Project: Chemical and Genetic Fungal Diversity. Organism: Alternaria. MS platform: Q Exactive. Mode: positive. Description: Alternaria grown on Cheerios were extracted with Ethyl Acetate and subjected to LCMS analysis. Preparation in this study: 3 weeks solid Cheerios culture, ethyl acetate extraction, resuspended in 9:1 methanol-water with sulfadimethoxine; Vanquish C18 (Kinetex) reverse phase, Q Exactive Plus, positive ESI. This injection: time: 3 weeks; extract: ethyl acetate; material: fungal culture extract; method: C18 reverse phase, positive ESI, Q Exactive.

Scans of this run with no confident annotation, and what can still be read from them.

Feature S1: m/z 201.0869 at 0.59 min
55.0181(4) / 57.0701(3) / 67.0543(4) <C5H7+> / 79.0542(17) <C6H7+> / 81.0335(4) <C5H5O+> / 81.0699(4) <C6H9+> / 86.0600(7) <C4H8NO+> / 91.0541(3) / 93.0698(15) <C7H9+> / 95.0855(5) <C7H11+> / 97.0648(4) / 109.1011(10) / 115.0501(3) / 119.0855(14) / 121.0647(4) / 121.1011(12) / 123.0440(6) <C7H7O2+ (CH6N2O2 lost)> / 123.0803(4) / 127.0864(8) <C6H11N2O+ (C2H2O3 lost)> / 137.0961(16) / 139.0865(25) <C7H11N2O+ (CH2O3 lost)> / 139.1109(3) / 140.0705(21) <C7H10NO2+ (CH3NO2 lost)> / 147.0803(14) / 154.0954(4) / 155.0814(100) <C7H11N2O2+ (CH2O2 lost)> / 155.1066(3) / 156.0855(4) / 157.0969(7) <C7H13N2O2+ (CO2 lost)> / 158.0530(3) / 165.0909(51) / 166.0942(3) / 183.0765(76) <C8H11N2O3+ (H2O lost)> / 183.1013(33) / 184.0792(4) / 201.0876(6) <C8H13N2O4+ precursor>
ID: Likely formula C8H12N2O4 ([M+H]+, ion C8H13N2O4+).

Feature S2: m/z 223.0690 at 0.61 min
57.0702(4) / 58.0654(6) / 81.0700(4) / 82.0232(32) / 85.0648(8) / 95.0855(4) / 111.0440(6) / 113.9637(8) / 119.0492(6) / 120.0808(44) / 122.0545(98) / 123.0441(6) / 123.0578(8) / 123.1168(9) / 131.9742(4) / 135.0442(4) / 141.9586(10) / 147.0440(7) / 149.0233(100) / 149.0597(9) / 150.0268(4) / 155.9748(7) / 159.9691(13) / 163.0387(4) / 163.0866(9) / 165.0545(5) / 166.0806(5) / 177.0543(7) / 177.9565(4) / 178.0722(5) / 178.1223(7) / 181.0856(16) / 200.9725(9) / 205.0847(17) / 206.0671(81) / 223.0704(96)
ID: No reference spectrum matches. No confident formula. Fragments with one fitting formula: 123.0441 C7H7O2+, 111.0440 C6H7O2+, 85.0648 C5H9O+, 58.0654 C3H8N+.

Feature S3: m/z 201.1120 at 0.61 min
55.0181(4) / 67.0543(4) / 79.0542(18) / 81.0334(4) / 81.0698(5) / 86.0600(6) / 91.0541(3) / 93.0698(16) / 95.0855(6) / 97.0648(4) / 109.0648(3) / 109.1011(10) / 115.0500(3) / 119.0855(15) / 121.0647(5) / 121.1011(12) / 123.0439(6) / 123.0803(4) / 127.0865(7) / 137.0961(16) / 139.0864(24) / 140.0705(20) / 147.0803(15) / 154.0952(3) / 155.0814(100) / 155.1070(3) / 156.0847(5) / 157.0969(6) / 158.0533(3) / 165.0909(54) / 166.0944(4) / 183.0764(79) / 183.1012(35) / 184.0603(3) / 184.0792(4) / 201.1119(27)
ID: Likely formula C10H16O4 ([M+H]+, ion C10H17O4+).

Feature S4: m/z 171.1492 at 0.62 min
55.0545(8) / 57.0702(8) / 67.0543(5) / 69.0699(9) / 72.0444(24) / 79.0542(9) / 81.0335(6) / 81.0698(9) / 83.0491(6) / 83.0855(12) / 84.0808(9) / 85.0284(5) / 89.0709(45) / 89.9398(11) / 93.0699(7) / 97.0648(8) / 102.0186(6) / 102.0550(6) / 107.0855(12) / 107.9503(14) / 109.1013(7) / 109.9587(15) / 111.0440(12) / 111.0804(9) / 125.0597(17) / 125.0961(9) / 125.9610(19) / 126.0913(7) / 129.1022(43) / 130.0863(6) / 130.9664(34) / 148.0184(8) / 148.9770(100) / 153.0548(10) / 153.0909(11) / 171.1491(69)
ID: Likely formula C9H18N2O ([M+H]+, ion C9H19N2O+). Some main peaks are unassigned, so the spectrum may be mixed.

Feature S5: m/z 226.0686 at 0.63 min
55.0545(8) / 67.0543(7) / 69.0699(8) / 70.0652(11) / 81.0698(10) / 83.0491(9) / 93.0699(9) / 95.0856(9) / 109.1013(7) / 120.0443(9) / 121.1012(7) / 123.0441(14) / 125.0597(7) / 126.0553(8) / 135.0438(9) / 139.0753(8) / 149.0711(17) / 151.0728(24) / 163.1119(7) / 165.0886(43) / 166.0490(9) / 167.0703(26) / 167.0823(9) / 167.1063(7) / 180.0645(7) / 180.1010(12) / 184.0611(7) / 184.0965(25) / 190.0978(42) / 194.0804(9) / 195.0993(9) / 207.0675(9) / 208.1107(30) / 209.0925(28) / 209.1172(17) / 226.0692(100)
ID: The ion is C8H13NNaO5+. Another ion of the same compound would help confirm this. Some main peaks are unassigned, so the spectrum may be mixed.

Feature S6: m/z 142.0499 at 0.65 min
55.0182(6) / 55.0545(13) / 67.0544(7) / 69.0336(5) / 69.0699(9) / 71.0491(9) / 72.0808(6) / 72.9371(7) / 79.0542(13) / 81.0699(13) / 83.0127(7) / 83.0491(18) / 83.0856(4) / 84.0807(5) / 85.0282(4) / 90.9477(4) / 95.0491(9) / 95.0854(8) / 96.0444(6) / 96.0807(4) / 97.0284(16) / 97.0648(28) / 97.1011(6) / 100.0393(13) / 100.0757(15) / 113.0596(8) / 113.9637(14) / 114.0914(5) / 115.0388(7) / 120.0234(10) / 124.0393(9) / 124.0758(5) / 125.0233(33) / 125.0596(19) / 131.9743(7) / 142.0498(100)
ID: The ion is C6H8NO3+. A better scan would help confirm this.

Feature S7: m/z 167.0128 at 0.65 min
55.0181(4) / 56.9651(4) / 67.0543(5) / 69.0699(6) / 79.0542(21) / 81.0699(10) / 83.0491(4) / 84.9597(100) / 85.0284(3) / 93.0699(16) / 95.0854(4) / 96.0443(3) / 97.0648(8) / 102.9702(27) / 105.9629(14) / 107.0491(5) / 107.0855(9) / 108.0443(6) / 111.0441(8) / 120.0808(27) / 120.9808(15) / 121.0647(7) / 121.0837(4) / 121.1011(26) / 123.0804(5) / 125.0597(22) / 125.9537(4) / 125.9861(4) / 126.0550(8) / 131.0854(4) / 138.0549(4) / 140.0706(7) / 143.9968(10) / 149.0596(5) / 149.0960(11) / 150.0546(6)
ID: Probably not a sample metabolite as such: calcium adduct ion, CaC5H7N2O2+. A better scan would help confirm this.

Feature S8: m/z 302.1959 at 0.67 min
57.0701(3) / 62.0602(7) <C2H8NO+> / 69.0701(3) / 81.0699(5) <C6H9+> / 84.0807(2) / 85.0647(2) / 86.0965(3) / 102.0913(100) <C5H12NO+> / 103.0945(3) / 123.1168(28) <C9H15+> / 128.1068(3) / 177.0908(2) / 185.1646(3) / 194.9987(4) / 205.0858(3) / 218.0152(3) / 219.9687(3) / 227.0448(7) / 236.0262(5) / 245.0550(3) / 256.1025(2) / 261.0753(15) / 262.0061(3) / 279.0021(2) / 279.1182(3) / 302.1959(67) <C15H28NO5+ precursor>
ID: [M+H]+ of C15H27NO5; best candidate, uncertain: CC1(C)CC(OC(=O)CCC(=O)O)CC(C)(C)N1CCO.
Ranked candidates for C15H27NO5 [M+H]+: CC1(C)CC(OC(=O)CCC(=O)O)CC(C)(C)N1CCO 0.61; CC1(C)CC(O)CC(C)(C)N1CCOC(=O)CCC(=O)O 0.05; CCON1C(C)(C)CC(OC(=O)CCC(=O)O)CC1(C)C 0.04; CC(O)N1C(C)(C)CC(OC(=O)CCC(=O)O)CC1(C)C 0.03; not listed 0.27

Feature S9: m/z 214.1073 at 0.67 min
57.0702(11) <C4H9+> / 69.0700(2) / 81.0699(3) / 85.0648(7) <C5H9O+> / 86.0964(12) <C5H12N+> / 95.0855(2) / 102.0186(2) / 129.0909(2) / 137.0234(2) / 139.0727(5) / 144.1018(2) / 149.9405(2) / 151.0728(16) / 154.0861(4) / 155.0338(2) / 155.0701(4) / 165.0658(3) / 169.0614(3) / 172.0967(100) <C8H14NO3+ (C2H2O lost)> / 173.1003(4) / 177.1026(3) / 196.0965(3) / 214.1074(25) <C10H16NO4+ precursor>
ID: Likely formula C10H15NO4 ([M+H]+, ion C10H16NO4+).

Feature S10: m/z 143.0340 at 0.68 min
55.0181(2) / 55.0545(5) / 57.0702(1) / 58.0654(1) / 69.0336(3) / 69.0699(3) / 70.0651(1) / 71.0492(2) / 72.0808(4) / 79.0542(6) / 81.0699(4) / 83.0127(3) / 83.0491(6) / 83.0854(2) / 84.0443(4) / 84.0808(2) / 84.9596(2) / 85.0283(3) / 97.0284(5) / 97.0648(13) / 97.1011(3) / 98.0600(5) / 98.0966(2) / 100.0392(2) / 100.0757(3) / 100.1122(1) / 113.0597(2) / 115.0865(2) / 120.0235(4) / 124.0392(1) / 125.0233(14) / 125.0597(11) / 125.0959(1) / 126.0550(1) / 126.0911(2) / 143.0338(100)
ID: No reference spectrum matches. No confident formula. Precursor loses H2O to 125.0233, CH2O2 to 97.0284, C2H4O2 to 83.0127, C2H2O3 to 69.0336. Fragments with one fitting formula: 125.0233 C6H5O3+, 97.0284 C5H5O2+, 85.0283 C4H5O2+, 83.0491 C5H7O+, 83.0127 C4H3O2+, 71.0492 C4H7O+, 69.0336 C4H5O+, 55.0545 C4H7+, 55.0181 C3H3O+.

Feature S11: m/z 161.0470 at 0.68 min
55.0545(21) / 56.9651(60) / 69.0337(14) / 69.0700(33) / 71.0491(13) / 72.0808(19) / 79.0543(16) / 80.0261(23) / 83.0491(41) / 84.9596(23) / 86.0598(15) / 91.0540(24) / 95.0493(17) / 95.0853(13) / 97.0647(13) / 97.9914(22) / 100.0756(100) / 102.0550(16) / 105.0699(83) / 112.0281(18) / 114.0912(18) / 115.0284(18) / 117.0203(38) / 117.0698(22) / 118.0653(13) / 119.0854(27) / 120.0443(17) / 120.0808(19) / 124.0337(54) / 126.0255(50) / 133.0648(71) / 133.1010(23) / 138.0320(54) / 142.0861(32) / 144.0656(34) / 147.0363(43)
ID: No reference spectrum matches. No confident formula. Fragments with one fitting formula: 100.0756 C5H10NO+, 97.0647 C6H9O+, 95.0493 C6H7O+, 91.0540 C7H7+, 86.0598 C4H8NO+, 83.0491 C5H7O+, 79.0543 C6H7+, 72.0808 C4H10N+, 71.0491 C4H7O+, 69.0700 C5H9+, 69.0337 C4H5O+, 55.0545 C4H7+. Possible markers: 91.0540 (benzyl or tropylium).

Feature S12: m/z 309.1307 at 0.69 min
98.0599(3) / 136.0617(85) <C5H6N5+> / 175.0600(2) / 219.0651(2) / 290.1028(2) / 309.1306(100) <C12H17N6O4+ precursor>
ID: Tentative composition C12H17N6O4+.
Ranked candidates for C12H16N6O4 [M+H]+: NECA, CCNC(=O)C1OC(n2cnc3c(N)ncnc32)C(O)C1O 0.30; not listed 0.70

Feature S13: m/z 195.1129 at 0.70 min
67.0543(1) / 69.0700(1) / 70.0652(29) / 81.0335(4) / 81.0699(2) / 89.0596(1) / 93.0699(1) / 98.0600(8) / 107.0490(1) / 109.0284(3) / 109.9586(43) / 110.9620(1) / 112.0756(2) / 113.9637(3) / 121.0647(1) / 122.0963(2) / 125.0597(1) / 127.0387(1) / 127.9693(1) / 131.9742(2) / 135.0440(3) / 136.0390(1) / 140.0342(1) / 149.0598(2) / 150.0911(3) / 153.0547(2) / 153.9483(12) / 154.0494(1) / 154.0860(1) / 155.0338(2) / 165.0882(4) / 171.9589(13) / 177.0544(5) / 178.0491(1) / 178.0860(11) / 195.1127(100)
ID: Tentative composition C10H15N2O2+. A better scan would help confirm this.

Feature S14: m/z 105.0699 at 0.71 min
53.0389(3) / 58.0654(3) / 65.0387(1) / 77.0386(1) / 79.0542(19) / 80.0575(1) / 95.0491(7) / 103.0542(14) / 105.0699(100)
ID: The ion is C8H9+.

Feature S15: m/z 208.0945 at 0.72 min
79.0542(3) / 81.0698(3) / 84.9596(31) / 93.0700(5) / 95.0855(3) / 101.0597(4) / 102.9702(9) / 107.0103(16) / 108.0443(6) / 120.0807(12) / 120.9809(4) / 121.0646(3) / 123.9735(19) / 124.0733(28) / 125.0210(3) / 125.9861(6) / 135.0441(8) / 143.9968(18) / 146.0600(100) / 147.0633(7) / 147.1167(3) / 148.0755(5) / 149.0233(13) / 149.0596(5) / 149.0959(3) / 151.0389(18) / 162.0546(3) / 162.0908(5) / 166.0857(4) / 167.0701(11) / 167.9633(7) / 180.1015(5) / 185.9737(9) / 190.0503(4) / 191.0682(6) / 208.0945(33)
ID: The ion is C9H15NNaO3+. Another ion of the same compound would help confirm this.

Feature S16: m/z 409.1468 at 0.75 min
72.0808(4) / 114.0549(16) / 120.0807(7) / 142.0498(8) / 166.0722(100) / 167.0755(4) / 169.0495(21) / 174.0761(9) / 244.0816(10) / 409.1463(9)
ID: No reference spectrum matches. Tentative formulas, best first: C16H21N6O7+ (86% of fragment height). Fragments with one fitting formula: 174.0761 C7H12NO4+, 169.0495 C8H9O4+, 166.0722 C6H8N5O+, 142.0498 C6H8NO3+, 120.0807 C8H10N+, 114.0549 C5H8NO2+.
